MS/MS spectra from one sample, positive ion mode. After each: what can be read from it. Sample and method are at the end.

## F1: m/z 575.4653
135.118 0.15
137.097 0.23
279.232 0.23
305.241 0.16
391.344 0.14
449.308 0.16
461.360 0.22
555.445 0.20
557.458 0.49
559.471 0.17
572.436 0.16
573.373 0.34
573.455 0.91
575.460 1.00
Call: Low-mass fragments fit 137.097 C9H13O+, 135.118 C10H15+. Elutes at 655 s.

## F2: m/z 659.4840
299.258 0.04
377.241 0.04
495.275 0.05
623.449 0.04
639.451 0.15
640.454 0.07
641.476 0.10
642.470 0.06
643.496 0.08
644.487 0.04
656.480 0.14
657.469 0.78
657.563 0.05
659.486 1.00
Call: Best ion formula, uncertain: C40H67O7+. Elutes at 667 s.

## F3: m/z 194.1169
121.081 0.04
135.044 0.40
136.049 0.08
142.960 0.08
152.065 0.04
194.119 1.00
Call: Ranked ion formulas (unconfirmed): C11H16NO2+, score 0.09. Mass differences fit C3H9N to 135.044. Elutes at 665 s.

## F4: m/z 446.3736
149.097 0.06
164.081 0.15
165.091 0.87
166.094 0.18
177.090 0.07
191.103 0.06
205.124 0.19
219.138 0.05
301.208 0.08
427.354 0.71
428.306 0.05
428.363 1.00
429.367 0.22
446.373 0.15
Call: Ranked ion formulas (unconfirmed): C27H48N3O2+, score 0.45; C25H53NO3P+, score 0.14. Mass differences fit H2O to 428.363. Low-mass fragments fit 149.097 C10H13O+. Elutes at 667 s.

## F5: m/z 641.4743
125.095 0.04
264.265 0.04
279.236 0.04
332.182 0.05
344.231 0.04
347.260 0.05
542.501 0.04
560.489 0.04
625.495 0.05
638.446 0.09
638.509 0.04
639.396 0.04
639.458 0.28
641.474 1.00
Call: Best ion formula, uncertain: C38H66NaO6+. Another ion of the same compound would help confirm this. Elutes at 657 s.

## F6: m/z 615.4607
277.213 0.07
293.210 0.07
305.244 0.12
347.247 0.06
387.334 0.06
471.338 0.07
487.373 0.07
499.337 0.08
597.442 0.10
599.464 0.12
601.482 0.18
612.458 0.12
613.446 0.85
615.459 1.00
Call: Best ion formula, uncertain: C36H64NaO6+. This scan alone may not settle the call. Elutes at 662 s.

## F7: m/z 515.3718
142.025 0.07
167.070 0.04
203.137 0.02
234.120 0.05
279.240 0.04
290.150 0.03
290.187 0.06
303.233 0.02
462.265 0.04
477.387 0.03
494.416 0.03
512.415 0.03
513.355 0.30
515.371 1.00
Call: Best ion formula, uncertain: C30H52NaO5+. This scan alone may not settle the call. Elutes at 659 s.

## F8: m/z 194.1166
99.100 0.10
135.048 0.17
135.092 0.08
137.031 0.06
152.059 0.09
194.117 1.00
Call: Best ion formula, uncertain: C11H16NO2+. Elutes at 655 s.

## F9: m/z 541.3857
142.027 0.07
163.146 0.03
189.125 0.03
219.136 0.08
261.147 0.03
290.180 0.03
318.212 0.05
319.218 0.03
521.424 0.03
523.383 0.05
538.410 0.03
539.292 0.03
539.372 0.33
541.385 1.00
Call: Best ion formula, uncertain: C34H53O5+. This scan alone may not settle the call. Elutes at 653 s.

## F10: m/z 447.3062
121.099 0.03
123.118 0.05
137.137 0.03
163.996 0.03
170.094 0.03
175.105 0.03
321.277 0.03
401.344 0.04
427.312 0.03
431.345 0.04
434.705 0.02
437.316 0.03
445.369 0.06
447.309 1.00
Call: Best ion formula, uncertain: C27H43O5+. This scan alone may not settle the call. Elutes at 653 s.

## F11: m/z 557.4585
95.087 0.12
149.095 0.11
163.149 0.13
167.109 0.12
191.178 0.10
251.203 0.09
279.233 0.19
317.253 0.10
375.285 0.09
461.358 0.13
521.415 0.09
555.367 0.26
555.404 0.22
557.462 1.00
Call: Possibly a dimer of the ion at 279.233. Elutes at 652 s.

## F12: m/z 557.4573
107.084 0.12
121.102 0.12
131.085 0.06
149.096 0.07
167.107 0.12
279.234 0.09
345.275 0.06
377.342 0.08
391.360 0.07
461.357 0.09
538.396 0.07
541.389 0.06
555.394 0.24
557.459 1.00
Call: Best ion formula, uncertain: C36H61O4+. This scan alone may not settle the call. Elutes at 649 s.

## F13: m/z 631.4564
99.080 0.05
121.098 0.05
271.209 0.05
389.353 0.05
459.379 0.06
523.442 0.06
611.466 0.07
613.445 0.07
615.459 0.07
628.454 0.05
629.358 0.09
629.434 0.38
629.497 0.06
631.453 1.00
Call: Best ion formula, uncertain: C38H63O7+. This scan alone may not settle the call. Elutes at 652 s.

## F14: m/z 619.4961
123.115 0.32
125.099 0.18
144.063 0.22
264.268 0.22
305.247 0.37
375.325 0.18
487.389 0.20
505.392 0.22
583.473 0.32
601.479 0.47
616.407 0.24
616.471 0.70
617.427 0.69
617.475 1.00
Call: Best ion formula, uncertain: C38H67O6+. This scan alone may not settle the call. Elutes at 664 s.

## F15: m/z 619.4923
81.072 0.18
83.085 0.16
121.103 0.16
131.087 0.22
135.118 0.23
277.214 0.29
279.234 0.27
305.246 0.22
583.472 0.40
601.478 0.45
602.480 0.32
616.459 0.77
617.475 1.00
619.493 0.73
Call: Best ion formula, uncertain: C38H67O6+. Elutes at 661 s.

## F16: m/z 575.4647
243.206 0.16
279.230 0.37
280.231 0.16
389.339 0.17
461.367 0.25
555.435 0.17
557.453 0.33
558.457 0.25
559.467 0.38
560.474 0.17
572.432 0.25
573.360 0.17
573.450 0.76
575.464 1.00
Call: Best ion formula, uncertain: C36H63O5+. Elutes at 671 s.

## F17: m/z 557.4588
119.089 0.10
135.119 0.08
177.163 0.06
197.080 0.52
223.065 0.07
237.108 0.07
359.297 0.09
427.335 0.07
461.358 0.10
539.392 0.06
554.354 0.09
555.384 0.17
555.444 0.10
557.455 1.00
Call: Best ion formula, uncertain: C36H61O4+. This scan alone may not settle the call. Elutes at 657 s.

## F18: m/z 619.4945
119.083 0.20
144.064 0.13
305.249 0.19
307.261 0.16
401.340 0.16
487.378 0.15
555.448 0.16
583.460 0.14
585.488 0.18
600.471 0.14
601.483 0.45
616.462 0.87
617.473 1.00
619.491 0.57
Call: Best ion formula, uncertain: C38H67O6+. This scan alone may not settle the call. Elutes at 666 s.

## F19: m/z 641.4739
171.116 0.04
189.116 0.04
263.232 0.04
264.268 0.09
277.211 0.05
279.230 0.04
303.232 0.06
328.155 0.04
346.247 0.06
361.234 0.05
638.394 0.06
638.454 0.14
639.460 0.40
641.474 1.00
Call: Best ion formula, uncertain: C40H65O6+. This scan alone may not settle the call. Elutes at 653 s.

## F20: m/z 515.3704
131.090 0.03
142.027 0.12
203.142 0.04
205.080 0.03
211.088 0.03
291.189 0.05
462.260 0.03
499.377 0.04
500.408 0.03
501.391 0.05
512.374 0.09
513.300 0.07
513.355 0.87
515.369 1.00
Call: Best ion formula, uncertain: C30H52NaO5+. This scan alone may not settle the call. Elutes at 650 s.

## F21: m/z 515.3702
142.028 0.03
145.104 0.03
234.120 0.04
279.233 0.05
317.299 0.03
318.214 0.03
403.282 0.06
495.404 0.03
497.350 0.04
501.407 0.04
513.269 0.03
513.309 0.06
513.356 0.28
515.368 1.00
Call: Best ion formula, uncertain: C30H52NaO5+. This scan alone may not settle the call. Elutes at 660 s.

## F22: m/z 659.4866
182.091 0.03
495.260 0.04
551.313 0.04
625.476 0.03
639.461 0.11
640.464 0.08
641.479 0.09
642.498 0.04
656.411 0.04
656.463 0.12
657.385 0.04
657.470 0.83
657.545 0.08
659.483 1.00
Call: Best ion formula, uncertain: C40H67O7+. Elutes at 672 s.

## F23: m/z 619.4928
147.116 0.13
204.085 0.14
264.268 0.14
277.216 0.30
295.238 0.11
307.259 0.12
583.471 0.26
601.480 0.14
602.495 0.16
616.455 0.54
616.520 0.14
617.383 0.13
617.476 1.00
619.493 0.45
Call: Best ion formula, uncertain: C38H67O6+. Elutes at 665 s.

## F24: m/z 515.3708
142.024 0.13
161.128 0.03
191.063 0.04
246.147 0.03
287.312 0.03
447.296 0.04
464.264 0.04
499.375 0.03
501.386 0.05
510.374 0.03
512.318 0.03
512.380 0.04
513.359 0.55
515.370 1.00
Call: Best ion formula, uncertain: C30H52NaO5+. This scan alone may not settle the call. Elutes at 653 s.

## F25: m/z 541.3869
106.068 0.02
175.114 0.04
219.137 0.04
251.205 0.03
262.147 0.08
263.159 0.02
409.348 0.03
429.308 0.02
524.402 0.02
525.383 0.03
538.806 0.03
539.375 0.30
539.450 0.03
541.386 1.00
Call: Unassigned. Elutes at 659 s.

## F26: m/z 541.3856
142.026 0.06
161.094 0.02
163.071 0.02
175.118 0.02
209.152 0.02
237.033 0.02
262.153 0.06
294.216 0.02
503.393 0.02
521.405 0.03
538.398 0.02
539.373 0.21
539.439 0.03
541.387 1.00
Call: Best ion formula, uncertain: C34H53O5+. This scan alone may not settle the call. Elutes at 655 s.

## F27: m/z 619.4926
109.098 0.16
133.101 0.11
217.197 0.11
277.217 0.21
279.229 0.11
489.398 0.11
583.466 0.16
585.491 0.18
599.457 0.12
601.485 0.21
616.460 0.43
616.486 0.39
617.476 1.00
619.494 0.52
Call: Best ion formula, uncertain: C38H67O6+. Elutes at 655 s.

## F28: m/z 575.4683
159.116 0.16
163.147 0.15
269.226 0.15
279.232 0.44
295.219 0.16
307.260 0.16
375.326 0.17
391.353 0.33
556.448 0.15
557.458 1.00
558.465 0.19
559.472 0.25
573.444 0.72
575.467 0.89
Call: Best ion formula, uncertain: C36H63O5+. This scan alone may not settle the call. Confidence 0.77. Elutes at 663 s.
Peak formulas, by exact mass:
- 159.116 C12H15+
- 163.147 C12H19+
- 269.226 C20H29+
- 279.232 C18H31O2+
- 375.326 C25H43O2+
- 391.353 C26H47O2+
- 556.448 C36H60O4+•
- 557.458 C36H61O4+ loss of H2O
- 558.465 C36H62O4+•
- 575.467 C36H63O5+ precursor

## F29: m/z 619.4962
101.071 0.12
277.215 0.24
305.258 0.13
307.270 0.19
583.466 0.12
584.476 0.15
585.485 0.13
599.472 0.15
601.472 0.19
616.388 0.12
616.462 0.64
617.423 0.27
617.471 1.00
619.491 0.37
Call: Best ion formula, uncertain: C38H67O6+. This scan alone may not settle the call. Much of the strong signal is not assigned to this ion. Elutes at 657 s.

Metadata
Source: Mus musculus
Mass spectrometer: maXis
Preparation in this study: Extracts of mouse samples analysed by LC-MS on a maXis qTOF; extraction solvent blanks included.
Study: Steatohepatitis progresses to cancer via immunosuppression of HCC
